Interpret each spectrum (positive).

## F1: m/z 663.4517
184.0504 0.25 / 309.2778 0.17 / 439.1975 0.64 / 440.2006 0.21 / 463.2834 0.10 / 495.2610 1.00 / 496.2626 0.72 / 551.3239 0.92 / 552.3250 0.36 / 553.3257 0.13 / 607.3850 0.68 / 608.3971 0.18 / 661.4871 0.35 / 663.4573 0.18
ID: Composition C42H64O4P+; not identified further. This scan alone may not settle the call. RT 7.0 min.

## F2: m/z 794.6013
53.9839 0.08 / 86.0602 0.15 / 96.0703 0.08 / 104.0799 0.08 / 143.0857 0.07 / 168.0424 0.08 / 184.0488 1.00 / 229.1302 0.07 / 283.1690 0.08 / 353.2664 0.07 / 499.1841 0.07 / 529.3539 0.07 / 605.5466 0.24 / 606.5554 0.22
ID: By mass alone: 143.0857 C11H11+, 86.0602 C4H8NO+. No confident formula. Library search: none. RT 7.8 min.

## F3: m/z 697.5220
146.9556 0.44 / 167.0804 0.11 C8H11N2O2+ / 184.0554 0.16 / 223.1125 0.11 C16H15O+ / 253.0555 0.14 C5H15N2NaO6P+ / 264.2535 0.14 / 337.2625 0.41 / 514.4532 1.00 / 515.4586 0.34 / 617.4521 0.17 / 638.4499 0.47 C34H66NNaO6P+ / 639.4558 0.26 / 640.4483 0.12 / 697.5238 0.65 C37H75N2NaO6P+ (precursor)
ID: Tentatively the lipid SM 32:1;O2 (C37H75N2O6P, [M+Na]+). (p = 0.66). RT 7.1 min.

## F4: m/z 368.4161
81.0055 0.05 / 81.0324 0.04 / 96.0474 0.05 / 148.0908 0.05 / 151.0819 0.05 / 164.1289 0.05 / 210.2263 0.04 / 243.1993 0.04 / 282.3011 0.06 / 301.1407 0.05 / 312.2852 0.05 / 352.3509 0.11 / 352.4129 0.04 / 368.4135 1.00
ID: By mass alone: 164.1289 C7H18NO3+. No confident formula. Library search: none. RT 7.4 min.

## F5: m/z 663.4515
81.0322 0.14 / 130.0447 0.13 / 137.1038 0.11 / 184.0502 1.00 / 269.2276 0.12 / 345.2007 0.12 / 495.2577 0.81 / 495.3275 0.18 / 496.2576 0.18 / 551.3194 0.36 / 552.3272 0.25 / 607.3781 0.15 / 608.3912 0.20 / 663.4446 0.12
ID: Composition C42H64O4P+; not identified further. This scan alone may not settle the call. Some main peaks are unassigned, so the spectrum may be mixed. RT 6.7 min.

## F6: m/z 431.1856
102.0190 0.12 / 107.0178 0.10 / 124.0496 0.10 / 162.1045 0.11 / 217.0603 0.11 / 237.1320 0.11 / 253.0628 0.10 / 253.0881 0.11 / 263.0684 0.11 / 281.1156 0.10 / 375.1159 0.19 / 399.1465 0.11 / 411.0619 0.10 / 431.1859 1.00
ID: By mass alone: 102.0190 C3H4NO3+. No confident formula. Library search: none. RT 4.6 min.

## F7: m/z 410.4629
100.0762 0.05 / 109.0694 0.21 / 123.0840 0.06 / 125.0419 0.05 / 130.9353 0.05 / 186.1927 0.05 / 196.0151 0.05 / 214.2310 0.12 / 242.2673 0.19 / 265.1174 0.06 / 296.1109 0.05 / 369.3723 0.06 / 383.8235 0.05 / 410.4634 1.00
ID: By mass alone: 100.0762 C5H10NO+. No confident formula. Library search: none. RT 7.4 min.

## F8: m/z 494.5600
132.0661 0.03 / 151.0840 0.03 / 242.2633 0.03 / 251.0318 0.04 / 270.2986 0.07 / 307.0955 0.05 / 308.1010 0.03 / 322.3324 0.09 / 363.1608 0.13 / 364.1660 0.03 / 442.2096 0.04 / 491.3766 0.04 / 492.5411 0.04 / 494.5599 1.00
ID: By mass alone: 132.0661 C5H10NO3+. No confident formula. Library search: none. RT 6.7 min.

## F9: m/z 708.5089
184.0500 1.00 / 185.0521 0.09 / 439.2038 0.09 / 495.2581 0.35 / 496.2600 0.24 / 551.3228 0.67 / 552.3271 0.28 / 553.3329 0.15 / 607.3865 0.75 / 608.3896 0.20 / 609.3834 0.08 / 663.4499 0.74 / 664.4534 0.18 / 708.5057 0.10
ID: Mass differences fit C2H7N to 663.4499. No confident formula. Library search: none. RT 7.1 min.

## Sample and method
Species: Homo sapiens
MS platform: maXis
Study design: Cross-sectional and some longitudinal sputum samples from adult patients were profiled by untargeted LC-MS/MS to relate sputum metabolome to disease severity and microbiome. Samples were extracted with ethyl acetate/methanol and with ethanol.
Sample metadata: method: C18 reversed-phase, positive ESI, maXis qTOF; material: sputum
Title: Cross Sectional CF Sputum Samples
